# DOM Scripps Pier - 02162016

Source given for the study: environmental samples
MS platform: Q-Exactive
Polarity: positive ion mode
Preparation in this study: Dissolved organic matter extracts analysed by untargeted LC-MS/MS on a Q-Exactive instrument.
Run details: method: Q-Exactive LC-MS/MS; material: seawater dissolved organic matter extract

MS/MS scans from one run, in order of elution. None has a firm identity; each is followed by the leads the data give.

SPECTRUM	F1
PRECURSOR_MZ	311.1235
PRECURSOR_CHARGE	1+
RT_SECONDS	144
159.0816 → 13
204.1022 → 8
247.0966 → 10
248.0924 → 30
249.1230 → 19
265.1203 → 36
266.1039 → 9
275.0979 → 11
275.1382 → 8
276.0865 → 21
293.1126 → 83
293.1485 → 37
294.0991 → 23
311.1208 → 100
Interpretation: Precursor loses H2O to 293.1126, H2O + NH3 to 276.0865.

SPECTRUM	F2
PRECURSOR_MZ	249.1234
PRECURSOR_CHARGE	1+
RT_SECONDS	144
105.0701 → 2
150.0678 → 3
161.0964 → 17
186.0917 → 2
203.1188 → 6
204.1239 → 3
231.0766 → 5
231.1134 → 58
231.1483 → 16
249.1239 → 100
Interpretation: Composition C13H17N2O3+; not identified further. A better scan would help confirm this. (p = 0.98).
Peak assignments: 161.0964 C11H13O+; 203.1188 C12H15N2O+; 231.1134 C13H15N2O2+; 249.1239 C13H17N2O3+ precursor

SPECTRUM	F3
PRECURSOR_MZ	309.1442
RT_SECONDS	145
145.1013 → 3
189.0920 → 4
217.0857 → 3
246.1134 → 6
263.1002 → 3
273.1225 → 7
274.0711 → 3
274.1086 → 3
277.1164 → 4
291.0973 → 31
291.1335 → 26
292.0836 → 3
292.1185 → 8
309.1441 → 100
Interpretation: Composition C15H21N2O5+; not identified further.

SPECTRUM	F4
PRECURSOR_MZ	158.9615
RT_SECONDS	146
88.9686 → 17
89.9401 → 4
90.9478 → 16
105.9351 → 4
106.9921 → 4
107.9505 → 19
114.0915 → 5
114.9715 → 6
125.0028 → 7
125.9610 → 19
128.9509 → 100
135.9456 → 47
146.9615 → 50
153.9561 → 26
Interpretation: Reads as inorganic or metal-containing ion. (p = 0.80)

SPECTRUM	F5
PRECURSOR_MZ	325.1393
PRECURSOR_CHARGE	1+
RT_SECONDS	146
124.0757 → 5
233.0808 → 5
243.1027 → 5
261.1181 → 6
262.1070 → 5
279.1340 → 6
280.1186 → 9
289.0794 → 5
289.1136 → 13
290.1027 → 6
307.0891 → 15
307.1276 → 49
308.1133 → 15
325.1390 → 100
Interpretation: Composition C15H21N2O6+; not identified further.

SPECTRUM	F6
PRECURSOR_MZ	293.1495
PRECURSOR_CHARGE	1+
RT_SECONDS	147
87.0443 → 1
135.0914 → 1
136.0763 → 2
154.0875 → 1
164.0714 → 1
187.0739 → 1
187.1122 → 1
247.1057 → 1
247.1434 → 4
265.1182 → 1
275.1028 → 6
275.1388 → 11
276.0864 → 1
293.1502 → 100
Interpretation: C15H21N2O4+; most likely C15H20N2O4 as [M+H]+. No structure assigned. (p = 0.72).
Peak assignments: 87.0443 C4H7O2+; 135.0914 C8H11N2+; 136.0763 C8H10NO+; 154.0875 C8H12NO2+; 164.0714 C9H10NO2+; 187.1122 C13H15O+; 265.1182 C13H17N2O4+; 275.1388 C15H19N2O3+; 293.1502 C15H21N2O4+ precursor

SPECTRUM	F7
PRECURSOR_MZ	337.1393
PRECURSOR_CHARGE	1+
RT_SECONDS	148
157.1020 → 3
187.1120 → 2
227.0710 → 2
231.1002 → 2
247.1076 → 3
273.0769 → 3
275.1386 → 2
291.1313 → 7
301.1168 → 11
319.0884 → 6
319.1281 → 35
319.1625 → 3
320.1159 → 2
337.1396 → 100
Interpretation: Ion formula probably C16H21N2O6+. (p = 0.85).
Peak assignments: 157.1020 C12H13+; 187.1120 C13H15O+; 227.0710 C14H11O3+; 247.1076 C13H15N2O3+; 273.0769 C15H13O5+; 275.1386 C15H19N2O3+; 319.1281 C16H19N2O5+; 337.1396 C16H21N2O6+ precursor

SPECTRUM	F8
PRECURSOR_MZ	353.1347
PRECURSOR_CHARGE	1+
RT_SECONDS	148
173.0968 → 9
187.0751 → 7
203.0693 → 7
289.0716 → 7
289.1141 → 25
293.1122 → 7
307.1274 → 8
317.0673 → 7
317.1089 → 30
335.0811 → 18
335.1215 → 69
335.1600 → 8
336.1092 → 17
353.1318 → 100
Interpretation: Precursor loses NH3 to 336.1092.

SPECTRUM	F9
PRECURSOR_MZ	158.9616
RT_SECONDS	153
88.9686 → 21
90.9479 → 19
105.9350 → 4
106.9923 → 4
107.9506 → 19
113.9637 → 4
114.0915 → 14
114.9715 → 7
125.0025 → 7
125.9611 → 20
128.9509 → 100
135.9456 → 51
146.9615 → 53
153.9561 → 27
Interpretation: Reads as inorganic or metal-containing ion. (p = 0.80)

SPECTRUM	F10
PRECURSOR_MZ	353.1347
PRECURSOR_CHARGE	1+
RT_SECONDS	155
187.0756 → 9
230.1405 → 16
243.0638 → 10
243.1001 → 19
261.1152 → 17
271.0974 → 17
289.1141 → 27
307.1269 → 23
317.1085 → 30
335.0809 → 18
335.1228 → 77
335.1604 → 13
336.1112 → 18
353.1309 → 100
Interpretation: Unassigned.

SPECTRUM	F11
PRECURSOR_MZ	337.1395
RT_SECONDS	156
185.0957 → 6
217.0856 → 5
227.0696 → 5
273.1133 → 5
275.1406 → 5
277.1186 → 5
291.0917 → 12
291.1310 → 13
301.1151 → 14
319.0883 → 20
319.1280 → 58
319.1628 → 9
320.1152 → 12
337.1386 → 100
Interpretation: Ion formula probably C16H21N2O6+.

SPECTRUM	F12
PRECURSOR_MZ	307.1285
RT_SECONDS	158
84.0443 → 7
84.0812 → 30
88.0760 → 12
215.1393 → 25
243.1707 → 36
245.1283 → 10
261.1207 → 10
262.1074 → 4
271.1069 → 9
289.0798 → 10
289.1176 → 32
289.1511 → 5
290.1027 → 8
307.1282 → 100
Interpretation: Composition C15H19N2O5+; not identified further. (p = 1.00).
Peak assignments: 84.0443 C4H6NO+; 84.0812 C5H10N+; 88.0760 C4H10NO+; 245.1283 C14H17N2O2+; 262.1074 C14H16NO4+; 289.1176 C15H17N2O4+; 290.1027 C15H16NO5+; 307.1282 C15H19N2O5+ precursor

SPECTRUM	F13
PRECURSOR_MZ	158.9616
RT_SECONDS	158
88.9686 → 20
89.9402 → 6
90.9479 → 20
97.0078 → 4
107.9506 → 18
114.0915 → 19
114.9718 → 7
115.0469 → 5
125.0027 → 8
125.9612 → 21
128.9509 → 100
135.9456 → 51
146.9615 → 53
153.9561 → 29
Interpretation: Reads as inorganic or metal-containing ion. (p = 0.80)

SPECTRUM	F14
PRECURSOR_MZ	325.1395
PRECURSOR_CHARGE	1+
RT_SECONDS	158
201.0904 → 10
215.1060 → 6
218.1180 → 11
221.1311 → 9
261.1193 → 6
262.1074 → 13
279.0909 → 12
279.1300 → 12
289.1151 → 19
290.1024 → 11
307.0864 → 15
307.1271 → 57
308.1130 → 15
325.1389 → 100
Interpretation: Composition C15H21N2O6+; not identified further. A better scan would help confirm this.

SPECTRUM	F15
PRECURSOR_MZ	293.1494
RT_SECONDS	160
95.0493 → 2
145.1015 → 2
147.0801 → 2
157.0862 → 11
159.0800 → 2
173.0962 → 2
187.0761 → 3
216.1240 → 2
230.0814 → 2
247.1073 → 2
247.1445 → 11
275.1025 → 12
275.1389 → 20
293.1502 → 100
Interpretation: C15H21N2O4+; most likely C15H20N2O4 as [M+H]+. No structure assigned. (p = 0.76).
Peak assignments: 95.0493 C6H7O+; 145.1015 C11H13+; 147.0801 C10H11O+; 157.0862 C8H13O3+; 159.0800 C11H11O+; 173.0962 C12H13O+; 187.0761 C12H11O2+; 216.1240 C10H18NO4+; 230.0814 C13H12NO3+; 247.1073 C13H15N2O3+; 247.1445 C14H19N2O2+; 275.1389 C15H19N2O3+; 293.1502 C15H21N2O4+ precursor

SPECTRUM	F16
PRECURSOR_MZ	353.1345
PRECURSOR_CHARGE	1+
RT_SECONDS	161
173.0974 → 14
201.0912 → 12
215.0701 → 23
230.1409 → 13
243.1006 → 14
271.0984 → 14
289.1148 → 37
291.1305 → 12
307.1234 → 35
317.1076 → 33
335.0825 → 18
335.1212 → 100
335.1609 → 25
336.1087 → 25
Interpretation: Precursor loses NH3 to 336.1087.

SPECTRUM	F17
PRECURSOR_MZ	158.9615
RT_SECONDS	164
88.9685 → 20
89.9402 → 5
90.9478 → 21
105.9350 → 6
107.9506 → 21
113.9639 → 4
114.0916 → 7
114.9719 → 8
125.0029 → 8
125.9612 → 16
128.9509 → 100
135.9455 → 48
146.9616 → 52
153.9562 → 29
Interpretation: Reads as inorganic or metal-containing ion. (p = 0.80)

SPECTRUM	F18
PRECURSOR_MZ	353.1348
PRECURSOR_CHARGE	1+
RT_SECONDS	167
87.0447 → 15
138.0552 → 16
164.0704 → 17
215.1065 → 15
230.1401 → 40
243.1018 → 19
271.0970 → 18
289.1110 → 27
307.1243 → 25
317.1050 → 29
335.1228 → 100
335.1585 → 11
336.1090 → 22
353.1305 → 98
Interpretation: Precursor loses NH3 to 336.1090. By mass alone: 138.0552 C7H8NO2+, 87.0447 C4H7O2+.

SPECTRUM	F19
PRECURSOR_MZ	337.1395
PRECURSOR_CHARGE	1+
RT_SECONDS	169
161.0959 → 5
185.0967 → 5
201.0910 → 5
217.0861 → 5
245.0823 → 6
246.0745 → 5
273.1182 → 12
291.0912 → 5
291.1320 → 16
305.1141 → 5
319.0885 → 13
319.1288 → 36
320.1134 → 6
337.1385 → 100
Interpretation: Composition C16H21N2O6+; not identified further. A better scan would help confirm this. (p = 0.97).
Peak assignments: 161.0959 C11H13O+; 185.0967 C13H13O+; 201.0910 C13H13O2+; 217.0861 C13H13O3+; 245.0823 C14H13O4+; 305.1141 C15H17N2O5+; 319.1288 C16H19N2O5+; 320.1134 C16H18NO6+; 337.1385 C16H21N2O6+ precursor

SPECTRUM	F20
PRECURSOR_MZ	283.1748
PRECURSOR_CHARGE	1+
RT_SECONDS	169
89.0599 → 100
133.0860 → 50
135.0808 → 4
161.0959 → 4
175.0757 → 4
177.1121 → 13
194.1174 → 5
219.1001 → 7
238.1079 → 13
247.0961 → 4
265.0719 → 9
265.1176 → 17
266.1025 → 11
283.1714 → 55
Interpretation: Ranked ion formulas (unconfirmed): C12H27O7+ 0.35. By mass alone: 133.0860 C6H13O3+, 89.0599 C4H9O2+.

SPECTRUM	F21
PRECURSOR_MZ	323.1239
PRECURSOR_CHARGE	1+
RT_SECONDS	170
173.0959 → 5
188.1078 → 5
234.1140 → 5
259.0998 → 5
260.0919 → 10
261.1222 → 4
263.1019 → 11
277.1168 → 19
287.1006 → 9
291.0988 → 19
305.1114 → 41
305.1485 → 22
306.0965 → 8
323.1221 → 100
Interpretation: Precursor loses NH3 to 306.0965, CH4O to 291.0988, C2H4O2 to 263.1019.

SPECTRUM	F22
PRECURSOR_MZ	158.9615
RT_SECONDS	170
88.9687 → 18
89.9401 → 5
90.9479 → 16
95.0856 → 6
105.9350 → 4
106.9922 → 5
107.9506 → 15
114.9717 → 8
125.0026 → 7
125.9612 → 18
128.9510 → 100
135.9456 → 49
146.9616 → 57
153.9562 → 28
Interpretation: Reads as inorganic or metal-containing ion. (p = 0.80)

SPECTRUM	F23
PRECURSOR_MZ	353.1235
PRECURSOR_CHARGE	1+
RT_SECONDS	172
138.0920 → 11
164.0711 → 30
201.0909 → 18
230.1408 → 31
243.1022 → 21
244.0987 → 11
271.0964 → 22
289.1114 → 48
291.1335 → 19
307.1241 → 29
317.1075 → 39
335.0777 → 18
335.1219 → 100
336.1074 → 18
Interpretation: By mass alone: 138.0920 C8H12NO+.

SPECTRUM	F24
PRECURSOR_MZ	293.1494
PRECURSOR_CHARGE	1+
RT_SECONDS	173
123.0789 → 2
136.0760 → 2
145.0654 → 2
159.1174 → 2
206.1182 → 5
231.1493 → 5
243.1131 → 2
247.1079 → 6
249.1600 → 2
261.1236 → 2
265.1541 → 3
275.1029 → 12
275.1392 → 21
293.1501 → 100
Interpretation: Ion formula probably C15H21N2O4+. (p = 0.57).
Peak assignments: 136.0760 C8H10NO+; 145.0654 C10H9O+; 159.1174 C12H15+; 206.1182 C12H16NO2+; 231.1493 C14H19N2O+; 243.1131 C14H15N2O2+; 247.1079 C13H15N2O3+; 249.1600 C14H21N2O2+; 261.1236 C14H17N2O3+; 265.1541 C14H21N2O3+; 275.1392 C15H19N2O3+; 293.1501 C15H21N2O4+ precursor

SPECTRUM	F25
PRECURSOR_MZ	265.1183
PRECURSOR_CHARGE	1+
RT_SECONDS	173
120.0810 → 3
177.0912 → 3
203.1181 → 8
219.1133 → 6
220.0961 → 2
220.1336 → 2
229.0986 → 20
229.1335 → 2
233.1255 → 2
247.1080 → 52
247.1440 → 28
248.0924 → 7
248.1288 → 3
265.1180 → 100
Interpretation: C13H17N2O4+; most likely C13H16N2O4 as [M+H]+. No structure assigned. (p = 0.70).
Peak assignments: 120.0810 C8H10N+; 177.0912 C11H13O2+; 203.1181 C12H15N2O+; 219.1133 C12H15N2O2+; 229.0986 C13H13N2O2+; 247.1080 C13H15N2O3+; 248.0924 C13H14NO4+; 265.1180 C13H17N2O4+ precursor

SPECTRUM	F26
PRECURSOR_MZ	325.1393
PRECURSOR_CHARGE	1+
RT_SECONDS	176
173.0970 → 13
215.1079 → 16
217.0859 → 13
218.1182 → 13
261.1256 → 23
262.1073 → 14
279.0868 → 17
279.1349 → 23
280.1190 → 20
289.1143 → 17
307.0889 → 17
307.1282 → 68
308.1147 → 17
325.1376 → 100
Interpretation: Precursor loses H2O to 307.1282, CH3NO to 280.1190, CH2O2 to 279.1349.

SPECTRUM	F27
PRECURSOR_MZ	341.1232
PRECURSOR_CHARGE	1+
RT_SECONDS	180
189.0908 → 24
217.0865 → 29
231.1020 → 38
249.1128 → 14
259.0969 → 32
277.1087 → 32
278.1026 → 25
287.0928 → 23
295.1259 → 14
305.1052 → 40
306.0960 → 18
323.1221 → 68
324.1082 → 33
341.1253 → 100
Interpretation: C16H21O8+; most likely C16H20O8 as [M+H]+. No structure assigned. (p = 0.82).
Peak assignments: 189.0908 C12H13O2+; 217.0865 C13H13O3+; 231.1020 C14H15O3+; 249.1128 C14H17O4+; 259.0969 C15H15O4+; 277.1087 C15H17O5+; 287.0928 C16H15O5+; 341.1253 C16H21O8+ precursor

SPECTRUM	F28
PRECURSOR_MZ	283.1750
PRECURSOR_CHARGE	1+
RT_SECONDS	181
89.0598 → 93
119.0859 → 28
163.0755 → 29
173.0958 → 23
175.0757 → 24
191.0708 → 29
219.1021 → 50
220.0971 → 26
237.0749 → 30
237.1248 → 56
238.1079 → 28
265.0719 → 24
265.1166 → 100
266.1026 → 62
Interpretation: By mass alone: 89.0598 C4H9O2+.

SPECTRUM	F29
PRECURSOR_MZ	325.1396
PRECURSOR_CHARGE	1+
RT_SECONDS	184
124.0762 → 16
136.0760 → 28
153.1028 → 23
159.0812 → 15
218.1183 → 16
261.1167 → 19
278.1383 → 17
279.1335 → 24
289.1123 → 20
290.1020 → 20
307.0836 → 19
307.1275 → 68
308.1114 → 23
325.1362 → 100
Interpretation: Precursor loses H2O + NH3 to 290.1020, CH2O2 to 279.1335. By mass alone: 153.1028 C8H13N2O+, 136.0760 C8H10NO+, 124.0762 C7H10NO+.
